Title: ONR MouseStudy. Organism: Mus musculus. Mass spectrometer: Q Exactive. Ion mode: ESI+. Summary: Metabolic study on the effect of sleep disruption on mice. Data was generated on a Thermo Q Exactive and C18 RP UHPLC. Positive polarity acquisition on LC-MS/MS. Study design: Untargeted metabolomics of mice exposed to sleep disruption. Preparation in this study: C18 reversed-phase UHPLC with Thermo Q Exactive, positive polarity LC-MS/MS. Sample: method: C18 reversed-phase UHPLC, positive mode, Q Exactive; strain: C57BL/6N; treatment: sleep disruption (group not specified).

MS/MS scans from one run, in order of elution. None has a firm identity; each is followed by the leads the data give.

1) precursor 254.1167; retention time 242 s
strong (>30%): 254.117 [C16H16NO2+ precursor]
medium (5-30%): 107.049 [C7H7O+] 119.049 [C8H7O+] 213.091 [C14H13O2+] 159.044 [C10H7O2+] 235.075 131.049 [C9H7O+]
weak (<5%): 177.055 137.060 [C8H9O2+] 147.044 91.054 [C7H7+] 214.095 121.028 [C7H5O2+] 133.065 [C9H9O+] 209.096 [C15H13O+] 160.048 195.081 [C14H11O+] 115.054 [C9H7+] 120.052 207.081 [C15H11O+] 236.079 108.052
Result: Best ion formula, uncertain: C16H16NO2+.

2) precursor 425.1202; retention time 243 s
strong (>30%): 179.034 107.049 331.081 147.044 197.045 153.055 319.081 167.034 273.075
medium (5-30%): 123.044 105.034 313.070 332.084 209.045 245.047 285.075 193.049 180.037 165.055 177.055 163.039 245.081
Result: Formula candidates: C18H21N2O10+, score 0.21.

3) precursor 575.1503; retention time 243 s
strong (>30%): 575.152 [C29H28NaO11+ precursor] 309.072
medium (5-30%): 455.095 289.068 [C13H14NaO6+] 107.049 [C7H7O+] 105.034 [C7H5O+] 147.044 189.016 [C8H6NaO4+] 456.099 207.027 [C8H8NaO5+] 153.018 [C7H5O4+] 125.023 [C6H5O3+] 310.076
weak (<5%): 290.071 123.044 [C7H7O2+] 97.028 [C5H5O2+] 137.060 [C8H9O2+] 127.039 [C6H7O3+] 249.076 [C13H13O5+] 177.054 [C10H9O3+] 131.049 [C9H7O+] 85.028 [C4H5O2+]
Result: Best ion formula, uncertain: C29H28NaO11+.

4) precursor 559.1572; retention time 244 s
strong (>30%): 107.049 [C7H7O+] 105.034 [C7H5O+] 289.068 [C13H14NaO6+] 559.158 [C29H28NaO10+ precursor]
medium (5-30%): 129.031 [C7H6NaO+] 123.044 [C7H7O2+] 147.044 131.049 [C9H7O+] 187.037 [C9H8NaO3+] 108.053 125.023 [C6H5O3+] 151.039 [C8H7O3+] 85.029 [C4H5O2+] 127.039 [C6H7O3+] 137.060 [C8H9O2+] 97.029 [C5H5O2+] 257.080 [C15H13O4+] 69.034 [C4H5O+] 106.037 227.070 [C14H11O3+] 163.039 [C9H7O3+] 121.065 [C8H9O+]
Result: Best ion formula, uncertain: C29H28NaO10+.

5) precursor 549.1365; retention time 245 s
strong (>30%): 107.049 [C7H7O+] 549.137 [C27H26NaO11+ precursor] 179.032 [C7H8NaO4+] 105.034 [C7H5O+]
medium (5-30%): 287.052 [C13H12NaO6+] 135.042 [C6H8NaO2+] 505.147 [C26H26NaO9+] 133.026 [C6H6NaO2+] 147.044 108.052 241.084 [C13H14NaO3+] 393.094 134.034 97.028 [C5H5O2+]
weak (<5%): 143.034 [C6H7O4+] 506.149 129.031 [C7H6NaO+] 443.094 180.035 288.056 123.044 177.055
Result: Best ion formula, uncertain: C27H26NaO11+.

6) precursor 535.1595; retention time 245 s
strong (>30%): 105.034 [C7H5O+] 275.055 [C14H11O6+] 233.044 [C12H9O5+] 107.049 [C7H7O+]
medium (5-30%): 147.044 179.034 [C9H7O4+] 205.050 [C11H9O4+] 395.113 [C22H19O7+] 353.102 [C20H17O6+] 106.037 247.060 [C13H11O5+] 276.058 219.066 [C12H11O4+] 197.044 [C9H9O5+] 299.091 [C17H15O5+] 311.091 [C18H15O5+] 377.102 [C22H17O6+]
weak (<5%): 207.065 [C11H11O4+] 234.048 95.049 [C6H7O+] 293.065 [C14H13O7+] 167.034
Result: Best ion formula, uncertain: C29H27O10+.

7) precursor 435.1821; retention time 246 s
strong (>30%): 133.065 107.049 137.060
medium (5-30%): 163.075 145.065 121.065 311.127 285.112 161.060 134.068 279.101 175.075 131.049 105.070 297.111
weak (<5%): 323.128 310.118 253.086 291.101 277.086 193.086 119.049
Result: Low-mass fragments fit 105.070 C8H9+. Formula candidates: C26H27O6+, score 0.46. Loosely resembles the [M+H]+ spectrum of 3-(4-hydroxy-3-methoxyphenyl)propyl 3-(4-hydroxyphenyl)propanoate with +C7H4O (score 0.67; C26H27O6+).

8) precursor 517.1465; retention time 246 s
strong (>30%): 107.049 [C7H7O+] 123.044 [C7H7O2+]
medium (5-30%): 313.070 [C17H13O6+] 423.107 [C23H19O8+] 195.029 [C9H7O5+] 147.044 288.022 287.018 91.054 [C7H7+] 411.106 [C22H19O8+] 159.117 [C12H15+] 165.018 [C8H5O4+] 275.054 [C14H11O6+] 105.034 [C7H5O+] 301.070 [C16H13O6+] 243.065 [C14H11O4+] 183.029 [C8H7O5+] 287.055 [C15H11O6+] 151.039 [C8H7O3+] 108.052 177.018 [C9H5O4+] 121.065 [C8H9O+]
Result: Best ion formula, uncertain: C29H25O9+. A better scan would help confirm this.
Possible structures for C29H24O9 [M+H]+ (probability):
  35% O=C1c2c(O)c(Cc3ccc(O)cc3)c(O)c(Cc3ccc(O)cc3)c2OC(c2ccc(O)c(O)c2)C1O
  65% none of these

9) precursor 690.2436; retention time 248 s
strong (>30%): 105.034 [C7H5O+] 107.049 [C7H7O+]
medium (5-30%): 267.086 [C13H15O6+] 127.039 [C6H7O3+] 147.044 249.076 [C13H13O5+] 106.037
weak (<5%): 69.034 [C4H5O+] 231.065 [C13H11O4+] 108.053 268.089 151.039 85.029 97.028 427.099 137.060 148.047 95.049 179.032 145.050 181.049
Result: [M+NH4]+ of C33H36O15; a weak lead is O=C(OCC1OC(Oc2ccccc2C(=O)OCc2ccccc2OC2OC(CO)C(O)C(O)C2O)C(O)C(O)C1O)c1ccccc1 or something close to it.

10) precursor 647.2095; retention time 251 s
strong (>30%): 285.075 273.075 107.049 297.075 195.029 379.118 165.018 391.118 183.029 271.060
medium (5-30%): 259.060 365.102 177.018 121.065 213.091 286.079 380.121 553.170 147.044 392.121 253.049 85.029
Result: Low-mass fragments fit 85.029 C4H5O2+. Formula candidates: C28H40O15P+, score 0.17.

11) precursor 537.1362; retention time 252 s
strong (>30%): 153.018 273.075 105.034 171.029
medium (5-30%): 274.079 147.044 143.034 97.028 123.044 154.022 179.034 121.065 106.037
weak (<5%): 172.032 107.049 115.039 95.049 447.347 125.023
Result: Formula candidates: C23H25N2O13+, score 0.13.

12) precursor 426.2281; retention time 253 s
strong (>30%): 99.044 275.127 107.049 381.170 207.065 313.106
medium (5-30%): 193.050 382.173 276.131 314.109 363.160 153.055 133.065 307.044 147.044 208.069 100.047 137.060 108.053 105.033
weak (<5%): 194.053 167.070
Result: Neutral losses: C2H7N to 381.170. Formula candidates: C25H32NO5+, score 0.33.

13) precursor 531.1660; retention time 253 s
strong (>30%): 107.049 [C7H7O+] 123.044 [C7H7O2+] 285.075 [C16H13O5+] 191.034 [C10H7O4+] 391.117 [C23H19O6+] 343.082 [C18H15O7+] 297.075 [C17H13O5+] 209.044 [C10H9O5+] 437.123 [C24H21O8+] 221.044 [C11H9O5+] 325.070 [C18H13O6+]
medium (5-30%): 179.034 [C9H7O4+] 165.055 [C9H9O3+] 331.081 [C17H15O7+] 105.034 [C7H5O+] 313.070 [C17H13O6+] 419.111 [C24H19O7+] 121.065 [C8H9O+] 392.122 259.096 [C15H15O4+] 153.055 [C8H9O3+] 147.044
Result: Best ion formula, uncertain: C30H27O9+. Class: Flavonoids.

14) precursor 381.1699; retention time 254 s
strong (>30%): 99.044 [C5H7O2+] 107.049 [C7H7O+] 275.127 [C16H19O4+] 133.065 [C9H9O+] 265.122 [C18H17O2+] 145.065 [C10H9O+]
medium (5-30%): 381.171 [C23H25O5+ precursor] 193.086 [C11H13O3+] 153.055 [C8H9O3+] 276.131 363.159 [C23H23O4+] 165.018 [C8H5O4+] 266.126 121.065 [C8H9O+] 286.079 166.022 135.080 [C9H11O+] 229.086 [C14H13O3+] 137.060 [C8H9O2+]
weak (<5%): 183.029 [C8H7O5+] 108.052 181.086 [C10H13O3+]
Result: Best ion formula, uncertain: C23H25O5+.

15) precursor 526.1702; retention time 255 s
strong (>30%): 123.044 [C7H7O2+] 125.023 [C6H5O3+] 105.034 [C7H5O+]
medium (5-30%): 124.047 247.060 [C13H11O5+] 151.039 [C8H7O3+]
weak (<5%): 97.028 [C5H5O2+] 143.034 [C6H7O4+] 201.055 [C12H9O3+] 126.027 219.065 106.037 137.060 107.049 229.050 147.044
Result: Best ion formula, uncertain: C27H28NO10+.

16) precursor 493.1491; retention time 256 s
strong (>30%): 91.054 [C7H7+] 105.034 [C7H5O+]
medium (5-30%): 335.091 [C20H15O5+] 107.049 [C7H7O+] 141.018 [C6H5O4+] 285.075 [C16H13O5+] 245.044 [C13H9O5+] 293.082 [C18H13O4+] 355.081 [C19H15O7+] 227.070 [C14H11O3+] 335.219 353.102 [C20H17O6+] 336.095 92.058
weak (<5%): 311.090 [C18H15O5+] 317.081 281.063 321.112 167.034 203.033 147.044 215.070
Result: C27H25O9+; most likely C27H24O9 as [M+H]+. No structure assigned.

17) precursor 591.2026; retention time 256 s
strong (>30%): 107.049 [C7H7O+] 239.070 [C15H11O3+] 123.044 [C7H7O2+] 483.145 [C29H23O7+] 237.055 [C15H9O3+]
medium (5-30%): 147.044 391.118 [C23H19O6+] 227.071 [C14H11O3+] 213.091 [C14H13O2+] 333.112 [C21H17O4+] 165.055 [C9H9O3+] 439.154 [C28H23O5+] 331.096 [C21H15O4+] 377.102 [C22H17O6+] 343.096 [C22H15O4+] 105.034 [C7H5O+] 119.049 [C8H7O+] 389.102 [C23H17O6+] 484.147 137.059 [C8H9O2+] 269.083 240.073
Result: Best ion formula, uncertain: C36H31O8+. Another ion of the same compound would help confirm this.

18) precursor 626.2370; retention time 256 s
strong (>30%): 213.091 [C14H13O2+] 107.049 [C7H7O+] 257.081 [C15H13O4+] 457.164 [C28H25O6+] 123.044 [C7H7O2+] 151.039 [C8H7O3+] 351.123 [C21H19O5+] 163.039 [C9H7O3+] 393.097 [C22H17O7+] 147.044
medium (5-30%): 303.086 [C16H15O6+] 181.050 [C9H9O4+] 311.091 [C18H15O5+] 245.081 [C14H13O4+] 458.168 137.060 [C8H9O2+] 229.086 [C14H13O3+] 243.065 [C14H11O4+] 177.055 [C10H9O3+] 258.084 214.095 315.086 [C17H15O6+]
Result: Best ion formula, uncertain: C36H36NO9+. Another ion of the same compound would help confirm this.

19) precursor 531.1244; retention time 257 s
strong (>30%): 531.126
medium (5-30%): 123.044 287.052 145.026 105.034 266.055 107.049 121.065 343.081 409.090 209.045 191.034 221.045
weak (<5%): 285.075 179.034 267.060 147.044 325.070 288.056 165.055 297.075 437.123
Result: Formula candidates: C16H29N4O12P2+, score 0.18.

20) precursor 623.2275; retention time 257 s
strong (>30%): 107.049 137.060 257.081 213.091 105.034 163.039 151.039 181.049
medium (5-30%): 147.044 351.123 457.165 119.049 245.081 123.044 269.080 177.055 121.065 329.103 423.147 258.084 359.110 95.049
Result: Formula candidates: C37H35O9+, score 0.29; C23H40N2NaO16+, score 0.08.

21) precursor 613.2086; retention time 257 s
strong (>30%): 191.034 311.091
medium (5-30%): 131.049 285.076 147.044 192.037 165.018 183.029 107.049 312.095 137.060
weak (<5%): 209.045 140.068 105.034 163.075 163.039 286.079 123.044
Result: Formula candidates: C23H37N2O17+, score 0.24.

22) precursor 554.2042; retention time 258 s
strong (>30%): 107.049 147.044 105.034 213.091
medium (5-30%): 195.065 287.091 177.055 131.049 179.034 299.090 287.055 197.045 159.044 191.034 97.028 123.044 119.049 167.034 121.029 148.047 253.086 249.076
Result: Formula candidates: C22H36NO15+, score 0.12.
